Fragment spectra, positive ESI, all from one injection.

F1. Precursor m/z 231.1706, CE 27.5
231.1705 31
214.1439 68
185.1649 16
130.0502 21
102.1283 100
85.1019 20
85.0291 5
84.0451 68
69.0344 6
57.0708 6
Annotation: [M+H]+ of C11H22N2O3; best candidate, uncertain: 2-amino-5-(hexylamino)-5-oxopentanoic acid, CCCCCCNC(=O)CCC(N)C(=O)O. (p = 0.56).
Assigned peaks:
- 231.1705 C11H23N2O3+ precursor
- 214.1439 C11H20NO3+
- 185.1649 C10H21N2O+
- 130.0502 C5H8NO3+
- 102.1283 C6H16N+
- 85.1019 C6H13+
- 85.0291 C4H5O2+
- 84.0451 C4H6NO+
- 69.0344 C4H5O+
- 57.0708 C4H9+
Chance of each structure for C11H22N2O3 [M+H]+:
- 56% 2-amino-5-(hexylamino)-5-oxopentanoic acid, CCCCCCNC(=O)CCC(N)C(=O)O
- 44% other

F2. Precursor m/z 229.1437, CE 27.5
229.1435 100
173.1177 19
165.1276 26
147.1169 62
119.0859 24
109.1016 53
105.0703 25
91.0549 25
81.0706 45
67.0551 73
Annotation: Likely the lipid FA 12:2;O2 (C12H20O4, [M+H]+). (p = 0.81).
Assigned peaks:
- 229.1435 C12H21O4+ precursor
- 173.1177 C9H17O3+
- 165.1276 C11H17O+
- 147.1169 C11H15+
- 119.0859 C9H11+
- 109.1016 C8H13+
- 105.0703 C8H9+
- 91.0549 C7H7+
- 81.0706 C6H9+
- 67.0551 C5H7+

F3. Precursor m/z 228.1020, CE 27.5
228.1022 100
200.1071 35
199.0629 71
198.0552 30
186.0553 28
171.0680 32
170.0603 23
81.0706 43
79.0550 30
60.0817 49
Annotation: C14H14NO2+; most likely C14H13NO2 as [M+H]+. No structure assigned. (p = 0.84).
Assigned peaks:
- 228.1022 C14H14NO2+ precursor
- 200.1071 C13H14NO+
- 199.0629 C12H9NO2+•
- 198.0552 C12H8NO2+
- 186.0553 C11H8NO2+
- 171.0680 C11H9NO+•
- 170.0603 C11H8NO+
- 81.0706 C6H9+
- 79.0550 C6H7+
Chance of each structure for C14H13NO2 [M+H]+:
- 9% CCCC#CCN1C(=O)C(=O)c2ccccc21 (in silico)
- 4% Flindersine, CC1(C)C=Cc2c(c3ccccc3[nH]c2=O)O1
- 4% 4,4,6-Trimethyl-4H-pyrrolo[3,2,1-ij]quinoline-1,2-dione, CC1=CC(C)(C)N2C(=O)C(=O)c3cccc1c32
- 83% other

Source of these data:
Species named by the depositors: Erythrina variegata
Mass spectrometer: Q Exactive
Dataset: Reference metabolome of Erythrina variegata, several tissues, redundant spectra removed
